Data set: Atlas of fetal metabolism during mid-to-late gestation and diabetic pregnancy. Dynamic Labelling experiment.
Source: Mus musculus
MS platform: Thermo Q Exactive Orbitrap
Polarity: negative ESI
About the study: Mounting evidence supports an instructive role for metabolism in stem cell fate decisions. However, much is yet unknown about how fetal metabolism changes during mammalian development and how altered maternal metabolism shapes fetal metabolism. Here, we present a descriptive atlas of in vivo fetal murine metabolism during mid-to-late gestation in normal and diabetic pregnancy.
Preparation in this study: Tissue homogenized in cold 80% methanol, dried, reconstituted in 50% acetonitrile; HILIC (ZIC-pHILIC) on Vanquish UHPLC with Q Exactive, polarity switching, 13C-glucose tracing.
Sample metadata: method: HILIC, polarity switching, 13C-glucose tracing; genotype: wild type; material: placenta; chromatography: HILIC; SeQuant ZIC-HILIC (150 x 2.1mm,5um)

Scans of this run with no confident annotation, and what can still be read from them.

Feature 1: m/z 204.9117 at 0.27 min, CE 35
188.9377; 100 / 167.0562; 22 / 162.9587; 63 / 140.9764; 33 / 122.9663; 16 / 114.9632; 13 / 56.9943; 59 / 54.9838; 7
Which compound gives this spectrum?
Reads as inorganic or metal-containing ion. Confidence 0.80.

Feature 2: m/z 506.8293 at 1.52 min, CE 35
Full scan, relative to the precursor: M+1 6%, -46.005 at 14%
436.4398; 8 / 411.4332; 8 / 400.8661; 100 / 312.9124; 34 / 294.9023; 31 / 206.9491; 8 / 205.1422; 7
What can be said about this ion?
Reads as inorganic or metal-containing ion. Confidence 0.80.

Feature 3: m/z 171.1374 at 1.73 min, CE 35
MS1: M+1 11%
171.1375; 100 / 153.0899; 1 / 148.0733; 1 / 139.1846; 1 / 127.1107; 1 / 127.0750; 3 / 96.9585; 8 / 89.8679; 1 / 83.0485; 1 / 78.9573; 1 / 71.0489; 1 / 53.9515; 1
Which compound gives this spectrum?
Tentative composition C10H19O2-. This spectrum alone may not be enough to confirm it.

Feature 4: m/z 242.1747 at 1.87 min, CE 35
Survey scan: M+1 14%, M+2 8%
242.1749; 100 "C13H24NO3- (precursor)" / 233.2917; 3 / 225.1483; 68 "C13H21O3- (loss of NH3)" / 224.1644; 14 "C13H22NO2- (loss of H2O)" / 218.9747; 7 / 198.1844; 10 / 181.1582; 55 / 142.8812; 3 / 141.8838; 3 / 90.8896; 3 / 74.0230; 4 / 61.0702; 2 / 57.0594; 2
Identity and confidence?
Tentative composition C13H24NO3-. This spectrum alone may not be enough to confirm it. Confidence 0.83.
Candidates for C13H25NO3 [M-H]-, with the chance of each: 13-amino-13-oxotridecanoic acid, NC(=O)CCCCCCCCCCCC(=O)O (in silico), p=0.14 | other, p=0.86

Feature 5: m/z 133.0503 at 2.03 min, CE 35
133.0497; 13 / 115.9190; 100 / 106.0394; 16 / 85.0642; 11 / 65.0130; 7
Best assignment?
Tentative composition C5H9O4-. Much of the strong signal is not assigned to this ion. The spectrum may be mixed.

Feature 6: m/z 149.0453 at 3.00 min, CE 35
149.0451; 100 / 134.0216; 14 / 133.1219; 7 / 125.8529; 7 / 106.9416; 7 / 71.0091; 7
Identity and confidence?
Tentative composition C5H9O5-. The spectrum may be mixed.

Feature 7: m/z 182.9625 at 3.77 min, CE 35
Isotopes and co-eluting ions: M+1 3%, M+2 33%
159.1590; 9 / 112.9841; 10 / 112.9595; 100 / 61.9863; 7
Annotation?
Reads as inorganic or metal-containing ion. Confidence 0.65.

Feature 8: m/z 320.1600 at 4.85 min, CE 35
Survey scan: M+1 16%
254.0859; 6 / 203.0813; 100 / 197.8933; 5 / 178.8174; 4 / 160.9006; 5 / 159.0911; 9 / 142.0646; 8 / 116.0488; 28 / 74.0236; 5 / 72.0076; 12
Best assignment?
Ranked ion formulas (unconfirmed): C16H22N3O4- (43% of fragment height).
